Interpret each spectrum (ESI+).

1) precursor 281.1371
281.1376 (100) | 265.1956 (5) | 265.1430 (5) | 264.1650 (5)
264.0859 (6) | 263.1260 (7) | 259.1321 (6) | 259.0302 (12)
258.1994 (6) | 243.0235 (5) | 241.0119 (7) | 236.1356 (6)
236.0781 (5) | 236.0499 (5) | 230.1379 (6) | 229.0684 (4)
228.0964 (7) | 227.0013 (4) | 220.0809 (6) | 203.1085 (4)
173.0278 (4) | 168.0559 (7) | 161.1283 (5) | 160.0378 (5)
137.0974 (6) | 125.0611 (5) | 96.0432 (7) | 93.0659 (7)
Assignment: Losses from the precursor: H2O to 263.1260. Ion formula probably C15H21O5+. A better scan would help confirm this. Retention time: 2.1 min.

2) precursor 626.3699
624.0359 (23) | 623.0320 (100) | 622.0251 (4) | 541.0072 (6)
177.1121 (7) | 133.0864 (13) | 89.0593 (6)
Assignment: Fragments with one fitting formula: 133.0864 C6H13O3+, 89.0593 C4H9O2+. No formula scored well. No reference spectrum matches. Retention time: 3.5 min.

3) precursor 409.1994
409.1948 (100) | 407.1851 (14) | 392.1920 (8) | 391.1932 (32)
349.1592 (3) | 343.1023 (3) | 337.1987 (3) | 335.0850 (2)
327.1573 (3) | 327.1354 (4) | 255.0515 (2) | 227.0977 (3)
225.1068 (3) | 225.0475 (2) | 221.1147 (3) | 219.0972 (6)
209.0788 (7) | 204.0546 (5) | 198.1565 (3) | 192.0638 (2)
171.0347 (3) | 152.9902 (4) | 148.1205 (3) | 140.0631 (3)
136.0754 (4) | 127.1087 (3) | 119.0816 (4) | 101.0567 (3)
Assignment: Fragments with one fitting formula: 136.0754 C8H10NO+, 119.0816 C4H11N2O2+. No formula scored well. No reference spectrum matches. Retention time: 2.1 min.

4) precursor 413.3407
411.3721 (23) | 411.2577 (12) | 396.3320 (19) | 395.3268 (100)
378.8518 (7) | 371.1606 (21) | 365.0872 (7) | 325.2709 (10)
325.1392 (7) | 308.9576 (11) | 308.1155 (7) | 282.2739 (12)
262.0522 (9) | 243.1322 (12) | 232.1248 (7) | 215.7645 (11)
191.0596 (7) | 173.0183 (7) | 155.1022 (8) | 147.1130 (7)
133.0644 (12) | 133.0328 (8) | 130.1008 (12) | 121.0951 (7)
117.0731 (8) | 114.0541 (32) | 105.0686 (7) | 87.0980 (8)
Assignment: Fragments with one fitting formula: 147.1130 C6H15N2O2+, 114.0541 C5H8NO2+. No formula scored well. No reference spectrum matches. Retention time: 5.5 min.

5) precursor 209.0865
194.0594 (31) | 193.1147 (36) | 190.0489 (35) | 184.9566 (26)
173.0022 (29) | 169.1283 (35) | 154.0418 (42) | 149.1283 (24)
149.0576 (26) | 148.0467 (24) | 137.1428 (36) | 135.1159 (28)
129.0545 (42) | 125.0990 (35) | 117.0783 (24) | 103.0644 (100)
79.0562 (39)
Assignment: Fragments with one fitting formula: 135.1159 C10H15+. No formula scored well. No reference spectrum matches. Retention time: 1.9 min.

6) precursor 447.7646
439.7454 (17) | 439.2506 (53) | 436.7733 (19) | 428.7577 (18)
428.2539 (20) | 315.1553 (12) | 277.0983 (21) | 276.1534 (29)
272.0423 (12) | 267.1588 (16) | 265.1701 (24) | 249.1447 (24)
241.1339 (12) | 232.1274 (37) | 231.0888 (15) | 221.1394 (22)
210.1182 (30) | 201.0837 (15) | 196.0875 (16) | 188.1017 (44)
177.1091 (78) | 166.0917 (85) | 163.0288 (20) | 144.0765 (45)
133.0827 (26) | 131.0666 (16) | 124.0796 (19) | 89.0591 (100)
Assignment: Fragments with one fitting formula: 144.0765 C5H10N3O2+, 89.0591 C4H9O2+. Possible markers: 89.0591 (polyethylene glycol unit). No formula scored well. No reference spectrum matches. Retention time: 3.1 min.

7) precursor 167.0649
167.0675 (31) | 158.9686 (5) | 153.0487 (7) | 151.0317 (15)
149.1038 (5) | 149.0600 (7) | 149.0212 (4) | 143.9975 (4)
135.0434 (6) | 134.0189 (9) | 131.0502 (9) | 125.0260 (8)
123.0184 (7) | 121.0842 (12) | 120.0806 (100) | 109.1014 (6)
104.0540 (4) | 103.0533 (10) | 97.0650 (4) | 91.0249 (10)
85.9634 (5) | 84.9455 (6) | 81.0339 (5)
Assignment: Fragments with one fitting formula: 120.0806 C8H10N+. Possible markers: 120.0806 (phenylalanine immonium). No formula scored well. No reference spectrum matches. Retention time: 0.5 min.

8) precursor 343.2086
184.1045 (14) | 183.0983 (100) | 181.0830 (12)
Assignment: The ion is C16H32NaO6+. A better scan would help confirm this. Confidence 0.91. Retention time: 0.8 min.

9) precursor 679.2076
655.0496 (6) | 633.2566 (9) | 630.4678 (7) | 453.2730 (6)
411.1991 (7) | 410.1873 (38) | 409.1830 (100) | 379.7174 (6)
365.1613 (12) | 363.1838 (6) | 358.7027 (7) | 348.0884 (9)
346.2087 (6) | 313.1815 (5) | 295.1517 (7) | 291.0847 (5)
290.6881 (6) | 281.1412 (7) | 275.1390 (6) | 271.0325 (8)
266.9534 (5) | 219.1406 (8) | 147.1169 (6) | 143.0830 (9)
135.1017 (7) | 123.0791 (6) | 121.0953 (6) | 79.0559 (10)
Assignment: Fragments with one fitting formula: 147.1169 C11H15+, 135.1017 C6H15O3+. No formula scored well. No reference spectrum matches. Retention time: 2.2 min.

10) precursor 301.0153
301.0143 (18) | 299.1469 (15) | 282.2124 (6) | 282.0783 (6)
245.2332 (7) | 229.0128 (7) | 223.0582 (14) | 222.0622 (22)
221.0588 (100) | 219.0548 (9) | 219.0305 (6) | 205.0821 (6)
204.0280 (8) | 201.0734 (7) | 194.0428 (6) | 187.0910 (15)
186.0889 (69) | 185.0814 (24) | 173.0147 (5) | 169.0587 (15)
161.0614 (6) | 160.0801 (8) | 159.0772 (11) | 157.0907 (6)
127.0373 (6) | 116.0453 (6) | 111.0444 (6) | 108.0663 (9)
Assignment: Losses from the precursor: SO3 to 221.0588. Candidate ion formulas, none certain: C10H10ClN4O3S+ (score 0.11, explains 38%). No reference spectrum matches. Retention time: 0.5 min.

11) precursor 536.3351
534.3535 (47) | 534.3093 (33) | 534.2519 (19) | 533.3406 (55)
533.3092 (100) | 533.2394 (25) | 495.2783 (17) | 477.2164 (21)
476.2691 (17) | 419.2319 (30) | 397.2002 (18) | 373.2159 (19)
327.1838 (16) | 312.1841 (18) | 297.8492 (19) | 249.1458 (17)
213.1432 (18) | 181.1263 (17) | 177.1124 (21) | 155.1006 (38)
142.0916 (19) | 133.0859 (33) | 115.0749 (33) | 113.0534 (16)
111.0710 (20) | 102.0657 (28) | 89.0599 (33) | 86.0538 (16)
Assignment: Fragments with one fitting formula: 133.0859 C6H13O3+, 102.0657 C3H8N3O+, 89.0599 C4H9O2+. Possible markers: 133.0859 (polyethylene glycol unit), 89.0599 (polyethylene glycol unit). No formula scored well. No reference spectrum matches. Retention time: 4.1 min.

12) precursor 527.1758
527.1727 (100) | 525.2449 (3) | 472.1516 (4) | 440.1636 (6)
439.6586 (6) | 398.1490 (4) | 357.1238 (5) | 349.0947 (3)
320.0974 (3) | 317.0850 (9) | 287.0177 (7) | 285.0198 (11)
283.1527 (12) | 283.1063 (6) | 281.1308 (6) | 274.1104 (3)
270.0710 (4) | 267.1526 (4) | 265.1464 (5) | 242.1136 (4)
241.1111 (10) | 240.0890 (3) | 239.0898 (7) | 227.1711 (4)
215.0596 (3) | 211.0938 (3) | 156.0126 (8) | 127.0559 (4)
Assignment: Ion formula probably C22H32NaO13+. A better scan would help confirm this. Retention time: 2.4 min.

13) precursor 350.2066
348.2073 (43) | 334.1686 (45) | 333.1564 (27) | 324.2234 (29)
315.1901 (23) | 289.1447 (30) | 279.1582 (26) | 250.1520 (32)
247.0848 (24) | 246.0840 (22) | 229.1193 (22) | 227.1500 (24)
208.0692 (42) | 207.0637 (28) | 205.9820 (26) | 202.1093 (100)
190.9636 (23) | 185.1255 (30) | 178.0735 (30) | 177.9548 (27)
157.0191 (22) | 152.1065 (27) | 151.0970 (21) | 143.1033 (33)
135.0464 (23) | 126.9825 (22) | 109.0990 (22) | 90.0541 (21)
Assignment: Fragments with one fitting formula: 90.0541 C3H8NO2+. No formula scored well. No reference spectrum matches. Retention time: 2.7 min.

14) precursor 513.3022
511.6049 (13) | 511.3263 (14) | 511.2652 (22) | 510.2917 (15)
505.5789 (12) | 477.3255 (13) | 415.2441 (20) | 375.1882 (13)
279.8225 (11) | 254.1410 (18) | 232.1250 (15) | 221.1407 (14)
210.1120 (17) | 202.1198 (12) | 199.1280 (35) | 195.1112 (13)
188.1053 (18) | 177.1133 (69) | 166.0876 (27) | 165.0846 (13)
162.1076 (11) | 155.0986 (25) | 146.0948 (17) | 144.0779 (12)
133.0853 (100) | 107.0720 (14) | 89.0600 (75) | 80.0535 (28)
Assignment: Losses from the precursor: HCl to 477.3255. Fragments with one fitting formula: 89.0600 C4H9O2+. Possible markers: 89.0600 (polyethylene glycol unit). No formula scored well. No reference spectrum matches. Retention time: 3.7 min.

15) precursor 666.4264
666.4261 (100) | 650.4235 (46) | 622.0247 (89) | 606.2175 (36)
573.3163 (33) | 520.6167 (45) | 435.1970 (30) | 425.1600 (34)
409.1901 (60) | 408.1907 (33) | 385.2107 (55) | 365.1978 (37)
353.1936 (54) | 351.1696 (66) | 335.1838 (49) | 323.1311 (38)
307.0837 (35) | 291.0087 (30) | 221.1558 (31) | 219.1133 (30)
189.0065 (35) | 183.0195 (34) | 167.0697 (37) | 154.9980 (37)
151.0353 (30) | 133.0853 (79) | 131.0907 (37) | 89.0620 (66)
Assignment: Ion formula probably C29H64NO15+. A better scan would help confirm this. Retention time: 3.0 min.

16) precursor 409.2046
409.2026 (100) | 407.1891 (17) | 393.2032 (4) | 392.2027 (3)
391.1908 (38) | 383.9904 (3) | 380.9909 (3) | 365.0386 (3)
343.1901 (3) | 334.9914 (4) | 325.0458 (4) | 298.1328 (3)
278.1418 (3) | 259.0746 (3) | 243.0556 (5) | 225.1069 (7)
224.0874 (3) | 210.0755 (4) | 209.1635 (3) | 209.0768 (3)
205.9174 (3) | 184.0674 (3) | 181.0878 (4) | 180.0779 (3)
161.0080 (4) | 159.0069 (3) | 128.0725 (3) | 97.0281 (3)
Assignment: Fragments with one fitting formula: 97.0281 C5H5O2+. No formula scored well. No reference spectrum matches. Retention time: 2.1 min.

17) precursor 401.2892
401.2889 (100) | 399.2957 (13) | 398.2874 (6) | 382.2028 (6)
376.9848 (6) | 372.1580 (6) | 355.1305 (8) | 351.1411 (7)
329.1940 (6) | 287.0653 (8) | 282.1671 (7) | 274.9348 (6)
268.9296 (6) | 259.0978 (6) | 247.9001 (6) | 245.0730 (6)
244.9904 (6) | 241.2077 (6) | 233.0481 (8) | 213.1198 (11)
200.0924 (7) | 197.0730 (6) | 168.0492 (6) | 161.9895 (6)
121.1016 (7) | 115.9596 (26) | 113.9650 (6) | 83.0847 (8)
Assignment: Fragments with one fitting formula: 121.1016 C9H13+, 83.0847 C6H11+. No formula scored well. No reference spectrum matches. Retention time: 4.6 min.

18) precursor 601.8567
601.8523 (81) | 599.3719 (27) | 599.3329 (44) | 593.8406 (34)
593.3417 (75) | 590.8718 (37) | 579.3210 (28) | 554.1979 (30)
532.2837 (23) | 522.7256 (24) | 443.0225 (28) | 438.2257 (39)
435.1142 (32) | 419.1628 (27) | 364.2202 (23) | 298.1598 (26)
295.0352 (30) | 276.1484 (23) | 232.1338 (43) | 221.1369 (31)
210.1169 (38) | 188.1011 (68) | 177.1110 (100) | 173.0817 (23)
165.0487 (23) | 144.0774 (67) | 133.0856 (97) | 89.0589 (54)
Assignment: Fragments with one fitting formula: 133.0856 C6H13O3+, 89.0589 C4H9O2+. Possible markers: 133.0856 (polyethylene glycol unit), 89.0589 (polyethylene glycol unit). No formula scored well. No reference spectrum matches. Retention time: 3.4 min.

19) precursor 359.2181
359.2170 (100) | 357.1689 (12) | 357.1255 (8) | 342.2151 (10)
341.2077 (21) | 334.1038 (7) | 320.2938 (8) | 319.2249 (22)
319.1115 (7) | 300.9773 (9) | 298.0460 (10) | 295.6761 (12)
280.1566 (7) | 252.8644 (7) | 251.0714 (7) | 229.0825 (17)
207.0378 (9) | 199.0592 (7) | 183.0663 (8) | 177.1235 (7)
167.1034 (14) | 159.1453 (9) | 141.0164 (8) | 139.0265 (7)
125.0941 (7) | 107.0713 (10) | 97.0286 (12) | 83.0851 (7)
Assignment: Losses from the precursor: H2O to 341.2077. Ion formula probably C20H32NaO4+. A better scan would help confirm this. Retention time: 4.1 min.
